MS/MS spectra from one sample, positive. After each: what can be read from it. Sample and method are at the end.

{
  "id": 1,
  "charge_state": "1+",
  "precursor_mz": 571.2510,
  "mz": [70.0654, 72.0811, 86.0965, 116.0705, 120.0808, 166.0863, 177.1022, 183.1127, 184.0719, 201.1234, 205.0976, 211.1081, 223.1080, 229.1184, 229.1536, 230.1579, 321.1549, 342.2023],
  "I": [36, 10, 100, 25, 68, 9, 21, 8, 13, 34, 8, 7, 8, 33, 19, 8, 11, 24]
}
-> Low-mass fragments fit 120.0808 C8H10N+, 116.0705 C5H10NO2+, 86.0965 C5H12N+, 72.0811 C4H10N+, 70.0654 C4H8N+. Often a marker: 120.0808 (phenylalanine immonium), 70.0654 (proline immonium); isomers are possible. Observed at 3.1 min.

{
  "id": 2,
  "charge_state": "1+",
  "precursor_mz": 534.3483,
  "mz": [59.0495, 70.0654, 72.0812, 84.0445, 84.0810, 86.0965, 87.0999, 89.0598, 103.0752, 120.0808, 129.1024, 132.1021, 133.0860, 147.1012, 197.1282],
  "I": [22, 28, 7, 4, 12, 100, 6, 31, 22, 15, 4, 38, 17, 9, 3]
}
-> Ion formula probably C23H52NO12+. This scan alone may not settle the call. Observed at 3.1 min.
Assigned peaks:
  147.1012 C7H15O3+
  133.0860 C6H13O3+
  103.0752 C5H11O2+
  89.0598 C4H9O2+
  59.0495 C3H7O+

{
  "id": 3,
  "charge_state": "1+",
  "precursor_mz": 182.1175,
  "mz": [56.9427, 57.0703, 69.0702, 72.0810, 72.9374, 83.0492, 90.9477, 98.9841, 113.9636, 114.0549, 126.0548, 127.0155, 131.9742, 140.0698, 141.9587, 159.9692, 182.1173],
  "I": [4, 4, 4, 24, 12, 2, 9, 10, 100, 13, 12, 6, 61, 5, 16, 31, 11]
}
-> Ion formula C10H16NO2+; adduct and structure open. May be an in-source fragment. Much of the strong signal is not assigned to this ion. Observed at 3.2 min.

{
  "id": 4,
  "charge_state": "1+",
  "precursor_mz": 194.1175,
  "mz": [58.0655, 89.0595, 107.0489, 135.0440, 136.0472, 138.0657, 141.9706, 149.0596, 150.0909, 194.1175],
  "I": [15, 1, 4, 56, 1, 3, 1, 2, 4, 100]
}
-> [M]+ of C11H16NO2; best candidate, uncertain: (4-carboxyphenyl)methyl-trimethylazanium, C[N+](C)(C)Cc1ccc(C(=O)O)cc1. Observed at 3.2 min.
Assigned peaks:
  194.1175 precursor
  150.0909 C9H12NO+ (loss of C2H4O)
  135.0440 C8H7O2+ (loss of C3H9N)
  107.0489 C7H7O+ (loss of C4H9NO)
  58.0655 C3H8N+ (loss of C8H8O2)
Ranked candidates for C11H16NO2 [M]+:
  (4-carboxyphenyl)methyl-trimethylazanium, C[N+](C)(C)Cc1ccc(C(=O)O)cc1: 56%
  (3-carboxyphenyl)methyl-trimethylazanium, C[N+](C)(C)Cc1cccc(C(=O)O)c1: 6%
  not listed: 38%

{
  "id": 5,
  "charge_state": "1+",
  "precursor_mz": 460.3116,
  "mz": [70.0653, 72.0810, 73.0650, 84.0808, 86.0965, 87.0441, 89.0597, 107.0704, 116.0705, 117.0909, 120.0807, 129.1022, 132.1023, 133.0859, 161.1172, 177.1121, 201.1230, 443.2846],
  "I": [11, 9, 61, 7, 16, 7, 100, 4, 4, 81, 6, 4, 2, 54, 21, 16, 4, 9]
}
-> [M+NH4]+ of C20H42O10, probably PEG-10EO, CCOCCOCCOCCOCCOCCOCCOCCOCCOCCO. Observed at 3.2 min.
Assigned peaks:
  443.2846 C20H43O10+ (loss of NH3)
  177.1121 C8H17O4+
  161.1172 C8H17O3+ from *CCOCCOCCOCC
  133.0859 C6H13O3+
  117.0909 C6H13O2+ from *CCOCCOCC
  89.0597 C4H9O2+
  87.0441 C4H7O2+
  73.0650 C4H9O+ from *CCOCC
Ranked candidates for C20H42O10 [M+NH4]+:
  PEG-10EO, CCOCCOCCOCCOCCOCCOCCOCCOCCOCCO: 73%
  not listed: 27%

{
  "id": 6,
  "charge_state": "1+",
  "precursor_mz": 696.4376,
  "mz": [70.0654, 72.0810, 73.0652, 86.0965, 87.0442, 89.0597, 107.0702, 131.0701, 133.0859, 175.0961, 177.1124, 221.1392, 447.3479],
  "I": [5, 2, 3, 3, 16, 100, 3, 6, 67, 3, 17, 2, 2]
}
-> [M+NH4]+ of C30H62O16, probably HO-PEG15-OH, OCCOCCOCCOCCOCCOCCOCCOCCOCCOCCOCCOCCOCCOCCOCCO. Class: Organooxygen compounds. Observed at 3.2 min.
Assigned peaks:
  177.1124 C8H17O4+ from *CCOCCOCCOCCO
  133.0859 C6H13O3+ from *CCOCCOCCO
  131.0701 C6H11O3+
  89.0597 C4H9O2+ from *CCOCCO
  87.0442 C4H7O2+
Ranked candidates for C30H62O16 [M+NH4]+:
  HO-PEG15-OH, OCCOCCOCCOCCOCCOCCOCCOCCOCCOCCOCCOCCOCCOCCOCCO: 89%
  not listed: 11%

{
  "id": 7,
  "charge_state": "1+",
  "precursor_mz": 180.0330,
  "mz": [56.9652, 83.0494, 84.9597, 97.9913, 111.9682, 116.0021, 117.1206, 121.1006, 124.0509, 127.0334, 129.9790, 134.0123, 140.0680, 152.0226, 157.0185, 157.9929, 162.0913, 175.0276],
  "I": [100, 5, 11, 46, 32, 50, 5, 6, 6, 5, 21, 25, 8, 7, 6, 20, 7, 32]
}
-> Likely calcium adduct ion: CaC7H10NO2+. Observed at 3.2 min.

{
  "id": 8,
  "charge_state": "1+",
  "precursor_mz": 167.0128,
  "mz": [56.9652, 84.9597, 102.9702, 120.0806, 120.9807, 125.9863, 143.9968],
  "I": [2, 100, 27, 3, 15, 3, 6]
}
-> Likely inorganic or metal-containing ion. Observed at 3.2 min.

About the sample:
Species: Homo sapiens
Instrument: Q Exactive
Preparation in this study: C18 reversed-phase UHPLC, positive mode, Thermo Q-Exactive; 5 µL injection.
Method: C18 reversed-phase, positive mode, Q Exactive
Time: waking
Title: SEED - - part 1 Jan 2018
Tags: SEED, Human
Accession: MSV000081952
